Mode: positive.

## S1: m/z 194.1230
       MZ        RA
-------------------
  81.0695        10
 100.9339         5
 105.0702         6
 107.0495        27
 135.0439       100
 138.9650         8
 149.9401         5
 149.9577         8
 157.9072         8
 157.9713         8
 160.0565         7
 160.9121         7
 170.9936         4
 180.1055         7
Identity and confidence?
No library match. No confident formula. RT = 115 s

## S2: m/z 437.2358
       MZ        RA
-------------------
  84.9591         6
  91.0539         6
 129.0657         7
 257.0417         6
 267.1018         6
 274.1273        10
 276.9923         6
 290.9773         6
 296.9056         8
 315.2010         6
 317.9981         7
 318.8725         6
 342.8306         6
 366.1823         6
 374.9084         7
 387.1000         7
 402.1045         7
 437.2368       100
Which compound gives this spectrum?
Ion formula probably C19H34N4NaO6+. This ion alone may not settle the call. RT = 151 s

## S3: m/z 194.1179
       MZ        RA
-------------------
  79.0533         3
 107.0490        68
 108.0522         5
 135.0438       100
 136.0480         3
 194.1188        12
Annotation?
Composition C11H16NO2+; not identified further. This scan alone may not settle the call. (p = 0.97). RT = 134 s.
Peak formulas, by exact mass: 194.1188 = C11H16NO2+ (precursor); 135.0438 = C8H7O2+ (C3H9N lost); 107.0490 = C7H7O+ (C4H9NO lost)

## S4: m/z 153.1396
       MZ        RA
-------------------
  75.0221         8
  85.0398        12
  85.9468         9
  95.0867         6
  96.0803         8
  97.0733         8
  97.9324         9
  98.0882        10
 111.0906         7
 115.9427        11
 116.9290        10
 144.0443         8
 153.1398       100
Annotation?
Composition C9H17N2+; not identified further. This scan alone may not settle the call. RT = 137 s

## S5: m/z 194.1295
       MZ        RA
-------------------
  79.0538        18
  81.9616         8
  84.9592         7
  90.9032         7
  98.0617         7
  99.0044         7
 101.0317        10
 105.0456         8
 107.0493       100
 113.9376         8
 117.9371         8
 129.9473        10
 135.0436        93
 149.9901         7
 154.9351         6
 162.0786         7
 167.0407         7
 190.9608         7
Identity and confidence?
Ion formula probably C10H16N3O+. The call may need more than this one scan. (p = 0.58). RT = 206 s.
Peak formulas, by exact mass: 107.0493 = C7H7O+ (C3H9N3 lost); 105.0456 = C6H5N2+ (C4H11NO lost); 79.0538 = C6H7+
Possible structures for C10H15N3O [M+H]+ (probability): Guanoxyfen, N=C(N)NCCCOc1ccccc1 0.24; N-[2-(1H-imidazol-5-yl)ethyl]-3-methylbut-2-enamide, CC(C)=CC(=O)NCCc1cnc[nH]1 0.06; something else 0.70

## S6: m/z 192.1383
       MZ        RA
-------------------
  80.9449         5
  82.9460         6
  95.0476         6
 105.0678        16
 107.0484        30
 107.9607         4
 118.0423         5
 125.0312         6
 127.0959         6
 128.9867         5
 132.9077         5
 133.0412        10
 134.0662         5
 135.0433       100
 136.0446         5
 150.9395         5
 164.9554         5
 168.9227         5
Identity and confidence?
Composition C12H18NO+; not identified further. This scan alone may not settle the call. Some main peaks are unassigned, so the spectrum may be mixed. RT = 139 s

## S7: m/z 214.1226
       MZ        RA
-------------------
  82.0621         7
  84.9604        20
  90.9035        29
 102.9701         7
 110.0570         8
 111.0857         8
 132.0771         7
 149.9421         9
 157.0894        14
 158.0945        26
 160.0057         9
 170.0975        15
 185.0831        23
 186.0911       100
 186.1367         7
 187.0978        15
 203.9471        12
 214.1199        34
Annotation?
Likely formula C14H15NO ([M+H]+, ion C14H16NO+). (p = 0.79). RT = 174 s.
Peak formulas, by exact mass: 186.0911 = C12H12NO+ (C2H4 lost); 185.0831 = C12H11NO+•; 157.0894 = C11H11N+•

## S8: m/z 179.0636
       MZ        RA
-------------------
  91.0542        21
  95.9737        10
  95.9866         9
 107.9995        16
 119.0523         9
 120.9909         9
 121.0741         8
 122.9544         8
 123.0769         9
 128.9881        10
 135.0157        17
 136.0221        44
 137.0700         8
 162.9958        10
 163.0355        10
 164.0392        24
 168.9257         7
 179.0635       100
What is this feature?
Ion formula probably C9H11N2S+. The call may need more than this one scan. RT = 165 s

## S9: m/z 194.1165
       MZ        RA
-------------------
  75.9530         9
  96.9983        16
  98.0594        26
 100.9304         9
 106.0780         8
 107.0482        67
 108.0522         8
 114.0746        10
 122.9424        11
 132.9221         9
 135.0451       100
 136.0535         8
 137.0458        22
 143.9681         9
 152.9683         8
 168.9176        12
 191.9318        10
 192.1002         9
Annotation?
Composition C11H16NO2+; not identified further. This scan alone may not settle the call. RT = 104 s

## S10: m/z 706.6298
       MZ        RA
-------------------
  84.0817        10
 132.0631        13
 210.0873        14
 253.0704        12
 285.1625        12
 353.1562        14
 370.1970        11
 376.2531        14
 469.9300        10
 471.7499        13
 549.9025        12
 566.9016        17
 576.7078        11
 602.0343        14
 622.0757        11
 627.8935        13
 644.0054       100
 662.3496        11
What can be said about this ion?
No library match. No confident formula. Small ions: 84.0817 C5H10N+. RT = 144 s

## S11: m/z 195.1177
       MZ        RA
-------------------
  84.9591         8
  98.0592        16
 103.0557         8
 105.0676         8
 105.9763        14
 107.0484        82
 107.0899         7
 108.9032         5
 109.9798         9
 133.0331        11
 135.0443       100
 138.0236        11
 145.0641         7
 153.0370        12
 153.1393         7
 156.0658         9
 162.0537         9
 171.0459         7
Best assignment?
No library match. No confident formula. RT = 216 s

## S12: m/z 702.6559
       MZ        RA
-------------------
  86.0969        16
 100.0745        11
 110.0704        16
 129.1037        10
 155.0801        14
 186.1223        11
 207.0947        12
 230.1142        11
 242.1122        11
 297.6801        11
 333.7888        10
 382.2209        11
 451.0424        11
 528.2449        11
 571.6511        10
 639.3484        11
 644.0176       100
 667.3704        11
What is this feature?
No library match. No confident formula. Small ions: 110.0704 C5H8N3+, 86.0969 C5H12N+. Possible markers: 110.0704 (histidine immonium), 86.0969 (leucine or isoleucine immonium). RT = 151 s

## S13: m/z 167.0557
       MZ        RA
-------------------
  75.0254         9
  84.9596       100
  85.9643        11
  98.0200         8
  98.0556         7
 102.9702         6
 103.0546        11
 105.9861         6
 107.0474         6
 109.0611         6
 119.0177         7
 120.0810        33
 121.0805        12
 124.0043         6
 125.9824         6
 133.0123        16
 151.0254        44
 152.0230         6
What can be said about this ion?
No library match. No confident formula. RT = 175 s

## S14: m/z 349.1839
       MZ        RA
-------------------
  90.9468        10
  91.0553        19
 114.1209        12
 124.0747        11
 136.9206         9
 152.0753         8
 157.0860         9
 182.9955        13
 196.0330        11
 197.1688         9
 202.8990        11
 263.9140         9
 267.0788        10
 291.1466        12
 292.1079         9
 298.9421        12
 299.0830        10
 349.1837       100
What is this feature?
Ion formula probably C18H23F2N4O+. This scan alone may not settle the call. RT = 145 s

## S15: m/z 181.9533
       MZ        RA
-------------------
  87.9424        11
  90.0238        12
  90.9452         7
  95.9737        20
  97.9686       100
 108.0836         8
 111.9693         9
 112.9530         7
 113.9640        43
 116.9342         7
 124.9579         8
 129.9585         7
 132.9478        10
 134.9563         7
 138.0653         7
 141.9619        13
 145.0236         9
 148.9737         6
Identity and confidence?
Reads as inorganic or metal-containing ion. (p = 0.65). RT = 133 s

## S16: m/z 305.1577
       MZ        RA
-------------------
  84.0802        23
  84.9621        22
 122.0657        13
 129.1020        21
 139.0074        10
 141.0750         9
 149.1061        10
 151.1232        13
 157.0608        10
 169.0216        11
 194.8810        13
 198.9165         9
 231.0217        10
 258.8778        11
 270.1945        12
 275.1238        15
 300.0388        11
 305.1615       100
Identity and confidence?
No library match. No confident formula. Small ions: 157.0608 C6H9N2O3+, 151.1232 C9H15N2+, 84.0802 C5H10N+. Possible markers: 84.0802 (lysine or pipecolate immonium). RT = 142 s

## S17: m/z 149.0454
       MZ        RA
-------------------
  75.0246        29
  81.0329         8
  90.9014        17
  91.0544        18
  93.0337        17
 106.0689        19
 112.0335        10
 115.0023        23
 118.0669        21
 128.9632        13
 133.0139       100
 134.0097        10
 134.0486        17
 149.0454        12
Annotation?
Composition C5H9O5+; not identified further. This scan alone may not settle the call. Some main peaks are unassigned, so the spectrum may be mixed. RT = 175 s

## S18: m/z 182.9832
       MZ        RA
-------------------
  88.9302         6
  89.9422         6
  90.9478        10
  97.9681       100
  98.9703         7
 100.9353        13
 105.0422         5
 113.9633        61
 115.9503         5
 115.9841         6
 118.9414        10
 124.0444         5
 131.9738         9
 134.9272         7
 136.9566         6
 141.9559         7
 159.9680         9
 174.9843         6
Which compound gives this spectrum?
Reads as inorganic or metal-containing ion. (p = 0.80). RT = 118 s

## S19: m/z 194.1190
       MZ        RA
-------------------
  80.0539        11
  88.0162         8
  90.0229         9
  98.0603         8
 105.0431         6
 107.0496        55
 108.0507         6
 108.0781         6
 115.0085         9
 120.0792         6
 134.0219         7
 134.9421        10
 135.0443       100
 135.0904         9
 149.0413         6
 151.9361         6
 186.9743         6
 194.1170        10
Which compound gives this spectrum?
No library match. No confident formula. Neutral losses: C3H9N to 135.0443. Small ions: 107.0496 C7H7O+, 98.0603 C5H8NO+. RT = 176 s

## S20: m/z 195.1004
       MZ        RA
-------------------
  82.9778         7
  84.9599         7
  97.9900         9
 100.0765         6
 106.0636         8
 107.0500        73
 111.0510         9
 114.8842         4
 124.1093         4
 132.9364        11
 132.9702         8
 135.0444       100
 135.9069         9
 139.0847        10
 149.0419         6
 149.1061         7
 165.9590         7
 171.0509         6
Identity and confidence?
Likely formula C11H14O3 ([M+H]+, ion C11H15O3+). This scan alone may not settle the call. (p = 0.86). RT = 182 s.
Peak formulas, by exact mass: 135.0444 = C8H7O2+ (C3H8O lost); 107.0500 = C7H7O+ (C4H8O2 lost)

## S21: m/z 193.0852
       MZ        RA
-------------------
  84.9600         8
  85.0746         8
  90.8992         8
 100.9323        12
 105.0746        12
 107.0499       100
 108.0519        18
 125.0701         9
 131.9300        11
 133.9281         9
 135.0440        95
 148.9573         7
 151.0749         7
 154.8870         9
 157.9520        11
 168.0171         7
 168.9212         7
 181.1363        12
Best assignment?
Composition C11H13O3+; not identified further. This scan alone may not settle the call. (p = 0.98). RT = 145 s.
Peak formulas, by exact mass: 151.0749 = C9H11O2+ (C2H2O lost); 135.0440 = C8H7O2+ (C3H6O lost); 107.0499 = C7H7O+ (C4H6O2 lost)
Possible structures for C11H12O3 [M+H]+ (probability): Piperonyl acetone, CC(=O)CCc1ccc2c(c1)OCO2 0.25; 2,2-dimethyl-4H-1,3-benzodioxine-6-carbaldehyde, CC1(C)OCc2cc(C=O)ccc2O1 0.03; 2,2-dimethyl-5-phenyl-1,3-dioxolan-4-one, CC1(C)OC(=O)C(c2ccccc2)O1 0.03; something else 0.69

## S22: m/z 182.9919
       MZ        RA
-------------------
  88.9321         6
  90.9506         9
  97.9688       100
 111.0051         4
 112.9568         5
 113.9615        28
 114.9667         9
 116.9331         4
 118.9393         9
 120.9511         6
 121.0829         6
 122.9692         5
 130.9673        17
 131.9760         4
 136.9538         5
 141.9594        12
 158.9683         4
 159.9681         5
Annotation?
Reads as inorganic or metal-containing ion. (p = 0.80). RT = 117 s

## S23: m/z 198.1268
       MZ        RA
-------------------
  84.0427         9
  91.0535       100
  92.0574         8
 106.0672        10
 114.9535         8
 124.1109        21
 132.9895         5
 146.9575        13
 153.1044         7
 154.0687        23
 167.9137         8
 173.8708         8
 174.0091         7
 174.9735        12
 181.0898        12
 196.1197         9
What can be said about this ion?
Composition C14H16N+; not identified further. This scan alone may not settle the call. (p = 0.95). RT = 157 s.
Peak formulas, by exact mass: 91.0535 = C7H7+

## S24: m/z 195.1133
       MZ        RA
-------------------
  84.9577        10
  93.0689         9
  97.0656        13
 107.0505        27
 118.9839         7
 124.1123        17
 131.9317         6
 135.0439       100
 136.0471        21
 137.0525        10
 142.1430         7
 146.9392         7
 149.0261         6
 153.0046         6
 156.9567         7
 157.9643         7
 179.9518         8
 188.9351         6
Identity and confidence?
Likely formula C10H14N2O2 ([M+H]+, ion C10H15N2O2+). (p = 0.78). RT = 101 s.
Peak formulas, by exact mass: 135.0439 = C8H7O2+ (C2H8N2 lost); 124.1123 = C8H14N+ (C2HNO2 lost); 97.0656 = C6H9O+ (C4H6N2O lost); 93.0689 = C7H9+

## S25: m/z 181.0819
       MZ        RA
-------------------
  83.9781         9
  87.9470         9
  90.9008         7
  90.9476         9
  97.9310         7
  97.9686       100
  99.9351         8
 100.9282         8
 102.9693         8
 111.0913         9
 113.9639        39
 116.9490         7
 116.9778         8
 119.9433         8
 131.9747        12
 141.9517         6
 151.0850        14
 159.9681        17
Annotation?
Reads as inorganic or metal-containing ion. This scan alone may not settle the call. (p = 0.75). RT = 91 s

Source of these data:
Acquired on: maXis
Method: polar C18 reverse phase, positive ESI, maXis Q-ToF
Run type: blank
Title: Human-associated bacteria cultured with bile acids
